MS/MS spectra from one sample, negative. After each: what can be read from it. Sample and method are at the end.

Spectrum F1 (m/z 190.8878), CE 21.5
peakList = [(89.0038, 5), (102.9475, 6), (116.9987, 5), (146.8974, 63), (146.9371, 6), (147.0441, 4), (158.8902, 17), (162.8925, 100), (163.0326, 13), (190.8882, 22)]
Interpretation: Reads as inorganic or metal-containing ion. It comes off at 38.3 min.

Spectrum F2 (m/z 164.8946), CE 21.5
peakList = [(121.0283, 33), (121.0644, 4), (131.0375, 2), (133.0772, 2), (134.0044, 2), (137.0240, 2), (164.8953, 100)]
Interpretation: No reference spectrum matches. No confident formula. It comes off at 38.3 min.

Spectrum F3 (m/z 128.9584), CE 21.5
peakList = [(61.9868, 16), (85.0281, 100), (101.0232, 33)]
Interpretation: Reads as inorganic or metal-containing ion. This scan alone may not settle the call. The spectrum may be mixed. It comes off at 38.3 min.

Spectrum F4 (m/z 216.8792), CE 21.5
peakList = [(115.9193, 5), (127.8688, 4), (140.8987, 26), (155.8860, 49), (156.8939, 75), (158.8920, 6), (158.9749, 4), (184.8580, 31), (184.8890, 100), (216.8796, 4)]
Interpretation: Reads as inorganic or metal-containing ion. It comes off at 38.2 min.

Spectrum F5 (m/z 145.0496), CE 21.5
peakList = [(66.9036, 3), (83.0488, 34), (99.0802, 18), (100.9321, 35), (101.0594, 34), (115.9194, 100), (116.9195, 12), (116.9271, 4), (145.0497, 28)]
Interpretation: Reads as inorganic or metal-containing ion. This scan alone may not settle the call. The spectrum may be mixed. It comes off at 38.3 min.

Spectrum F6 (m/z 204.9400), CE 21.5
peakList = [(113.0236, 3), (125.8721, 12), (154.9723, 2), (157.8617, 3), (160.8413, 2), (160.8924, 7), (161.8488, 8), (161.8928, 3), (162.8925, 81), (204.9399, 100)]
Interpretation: Reads as inorganic or metal-containing ion. It comes off at 38.3 min.

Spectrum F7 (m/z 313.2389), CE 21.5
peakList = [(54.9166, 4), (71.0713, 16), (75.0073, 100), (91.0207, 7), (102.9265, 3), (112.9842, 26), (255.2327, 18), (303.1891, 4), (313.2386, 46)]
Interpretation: C18H33O4-; most likely C18H34O4 as [M-H]-. No structure assigned. It comes off at 38.3 min.

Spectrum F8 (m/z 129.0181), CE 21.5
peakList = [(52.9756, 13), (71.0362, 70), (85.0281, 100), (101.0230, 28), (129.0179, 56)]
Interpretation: Reads as inorganic or metal-containing ion. This scan alone may not settle the call. The spectrum may be mixed. It comes off at 38.3 min.

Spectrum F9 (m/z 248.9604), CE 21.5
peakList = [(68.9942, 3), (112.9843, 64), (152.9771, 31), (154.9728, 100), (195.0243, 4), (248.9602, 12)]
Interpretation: Reads as inorganic or metal-containing ion. It comes off at 38.3 min.

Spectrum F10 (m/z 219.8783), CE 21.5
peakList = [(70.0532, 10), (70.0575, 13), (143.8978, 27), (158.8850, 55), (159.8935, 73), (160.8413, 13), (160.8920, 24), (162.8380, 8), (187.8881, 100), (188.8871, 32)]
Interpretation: Reads as inorganic or metal-containing ion. It comes off at 38.3 min.

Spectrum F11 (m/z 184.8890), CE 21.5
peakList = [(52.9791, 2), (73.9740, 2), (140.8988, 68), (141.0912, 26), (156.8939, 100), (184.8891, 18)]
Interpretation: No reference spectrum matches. No confident formula. Mass differences fit CO to 156.8939, CO2 to 140.8988. The spectrum may be mixed. It comes off at 38.4 min.

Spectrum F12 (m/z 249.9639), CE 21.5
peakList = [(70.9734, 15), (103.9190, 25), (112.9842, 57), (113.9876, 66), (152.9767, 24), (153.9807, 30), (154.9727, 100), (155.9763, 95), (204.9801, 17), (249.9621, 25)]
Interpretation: Reads as inorganic or metal-containing ion. The spectrum may be mixed. It comes off at 38.3 min.

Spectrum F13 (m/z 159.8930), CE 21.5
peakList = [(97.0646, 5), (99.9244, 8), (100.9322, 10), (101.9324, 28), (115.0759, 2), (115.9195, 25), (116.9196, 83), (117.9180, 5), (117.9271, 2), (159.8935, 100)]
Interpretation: Reads as inorganic or metal-containing ion. The spectrum may be mixed. It comes off at 38.3 min.

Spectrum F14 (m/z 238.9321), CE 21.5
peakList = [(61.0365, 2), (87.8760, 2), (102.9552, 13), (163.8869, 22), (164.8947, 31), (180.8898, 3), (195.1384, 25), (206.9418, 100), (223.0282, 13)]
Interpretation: Reads as inorganic or metal-containing ion. It comes off at 38.2 min.

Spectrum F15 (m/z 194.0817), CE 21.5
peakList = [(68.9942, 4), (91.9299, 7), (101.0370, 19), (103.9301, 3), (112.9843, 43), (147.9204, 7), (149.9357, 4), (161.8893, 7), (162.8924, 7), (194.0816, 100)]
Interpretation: Reads as inorganic or metal-containing ion. This scan alone may not settle the call. It comes off at 38.3 min.

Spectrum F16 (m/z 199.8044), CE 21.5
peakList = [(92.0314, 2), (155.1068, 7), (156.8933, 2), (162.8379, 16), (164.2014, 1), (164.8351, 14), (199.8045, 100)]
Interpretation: Reads as inorganic or metal-containing ion. This scan alone may not settle the call. It comes off at 38.2 min.

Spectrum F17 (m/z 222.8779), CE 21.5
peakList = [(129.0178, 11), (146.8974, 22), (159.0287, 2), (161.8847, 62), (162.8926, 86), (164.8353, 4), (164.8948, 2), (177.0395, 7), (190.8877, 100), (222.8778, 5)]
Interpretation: Reads as inorganic or metal-containing ion. It comes off at 38.3 min.

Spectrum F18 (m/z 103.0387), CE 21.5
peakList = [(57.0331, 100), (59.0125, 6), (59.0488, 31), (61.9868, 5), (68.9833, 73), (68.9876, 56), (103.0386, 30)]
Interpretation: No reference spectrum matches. No confident formula. Mass differences fit CO2 to 59.0488, CH2O2 to 57.0331. It comes off at 38.3 min.

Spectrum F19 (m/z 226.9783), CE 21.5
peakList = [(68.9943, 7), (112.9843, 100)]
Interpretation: Reads as inorganic or metal-containing ion. This scan alone may not settle the call. It comes off at 38.3 min.

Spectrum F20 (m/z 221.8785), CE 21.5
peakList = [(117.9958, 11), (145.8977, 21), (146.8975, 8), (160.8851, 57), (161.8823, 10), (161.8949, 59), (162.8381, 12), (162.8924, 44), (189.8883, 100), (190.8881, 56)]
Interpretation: Reads as inorganic or metal-containing ion. It comes off at 38.3 min.

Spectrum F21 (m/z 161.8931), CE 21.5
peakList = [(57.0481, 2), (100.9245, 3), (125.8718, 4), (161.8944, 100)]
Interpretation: Reads as inorganic or metal-containing ion. This scan alone may not settle the call. The spectrum may be mixed. It comes off at 38.3 min.

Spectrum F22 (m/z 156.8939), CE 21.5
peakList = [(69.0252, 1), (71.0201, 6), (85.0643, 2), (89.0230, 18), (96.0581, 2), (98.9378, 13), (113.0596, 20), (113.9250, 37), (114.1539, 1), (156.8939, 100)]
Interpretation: Reads as inorganic or metal-containing ion. The spectrum may be mixed. It comes off at 38.3 min.

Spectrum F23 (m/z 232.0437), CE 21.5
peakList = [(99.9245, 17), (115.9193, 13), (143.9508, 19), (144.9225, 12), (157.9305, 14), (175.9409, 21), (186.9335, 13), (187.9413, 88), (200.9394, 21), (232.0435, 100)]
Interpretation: Reads as inorganic or metal-containing ion. The spectrum may be mixed. It comes off at 38.3 min.

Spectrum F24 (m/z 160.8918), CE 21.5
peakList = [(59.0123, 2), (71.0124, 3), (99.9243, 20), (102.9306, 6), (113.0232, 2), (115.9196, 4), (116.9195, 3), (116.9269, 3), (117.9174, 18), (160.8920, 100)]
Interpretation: Reads as inorganic or metal-containing ion. The spectrum may be mixed. It comes off at 38.3 min.

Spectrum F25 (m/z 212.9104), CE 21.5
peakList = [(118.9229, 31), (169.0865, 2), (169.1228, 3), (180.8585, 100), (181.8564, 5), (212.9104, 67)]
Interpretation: Reads as inorganic or metal-containing ion. The spectrum may be mixed. It comes off at 38.2 min.

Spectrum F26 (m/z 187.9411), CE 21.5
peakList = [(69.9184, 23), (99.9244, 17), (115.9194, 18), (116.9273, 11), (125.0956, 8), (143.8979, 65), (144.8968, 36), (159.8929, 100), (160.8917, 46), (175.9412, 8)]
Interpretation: Reads as inorganic or metal-containing ion. The spectrum may be mixed. It comes off at 38.4 min.

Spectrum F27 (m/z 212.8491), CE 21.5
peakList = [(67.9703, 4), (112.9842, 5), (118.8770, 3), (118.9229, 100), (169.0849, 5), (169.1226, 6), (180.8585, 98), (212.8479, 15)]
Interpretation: Reads as inorganic or metal-containing ion. The spectrum may be mixed. It comes off at 38.4 min.

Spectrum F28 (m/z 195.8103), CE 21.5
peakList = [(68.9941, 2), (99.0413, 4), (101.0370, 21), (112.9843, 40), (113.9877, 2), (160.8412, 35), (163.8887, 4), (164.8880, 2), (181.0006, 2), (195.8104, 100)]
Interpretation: Reads as inorganic or metal-containing ion. It comes off at 38.3 min.

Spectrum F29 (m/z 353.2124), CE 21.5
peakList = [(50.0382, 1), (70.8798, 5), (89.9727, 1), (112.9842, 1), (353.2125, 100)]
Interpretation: Best ion formula, uncertain: C23H29O3-. This scan alone may not settle the call. It comes off at 38.4 min.

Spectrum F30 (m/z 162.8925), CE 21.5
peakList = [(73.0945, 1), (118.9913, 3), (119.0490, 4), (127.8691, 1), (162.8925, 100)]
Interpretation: Reads as inorganic or metal-containing ion. This scan alone may not settle the call. It comes off at 38.3 min.

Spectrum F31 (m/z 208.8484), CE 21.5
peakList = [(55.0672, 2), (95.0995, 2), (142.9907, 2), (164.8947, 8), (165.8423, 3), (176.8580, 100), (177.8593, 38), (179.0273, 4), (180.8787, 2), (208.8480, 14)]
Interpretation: Reads as inorganic or metal-containing ion. It comes off at 38.3 min.

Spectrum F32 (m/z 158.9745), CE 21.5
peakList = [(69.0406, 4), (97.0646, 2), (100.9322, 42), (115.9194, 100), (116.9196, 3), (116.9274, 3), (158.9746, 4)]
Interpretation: Reads as inorganic or metal-containing ion. It comes off at 38.4 min.

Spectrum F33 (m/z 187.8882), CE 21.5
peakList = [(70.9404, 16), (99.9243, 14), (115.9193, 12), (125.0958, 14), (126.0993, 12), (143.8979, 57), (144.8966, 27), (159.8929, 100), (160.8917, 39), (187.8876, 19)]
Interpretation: Reads as inorganic or metal-containing ion. It comes off at 38.3 min.

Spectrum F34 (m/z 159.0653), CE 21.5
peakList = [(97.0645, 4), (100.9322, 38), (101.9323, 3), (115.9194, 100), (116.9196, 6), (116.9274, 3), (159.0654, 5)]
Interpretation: Reads as inorganic or metal-containing ion. The spectrum may be mixed. It comes off at 38.3 min.

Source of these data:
Sample origin: Solanum lycopersicum
Mass spectrometer: Thermo Q Exactive Plus Orbitrap
Sample metadata: method: C30 reversed phase, negative mode; extract: isopropanol/chloroform/methanol lipid extraction; material: roots; treatment: control (no waterlogging); strain: Moneymaker; chromatography: Reversed phase; Thermo Accucore C30 (150 x 2.1mm,2.6um)
Dataset: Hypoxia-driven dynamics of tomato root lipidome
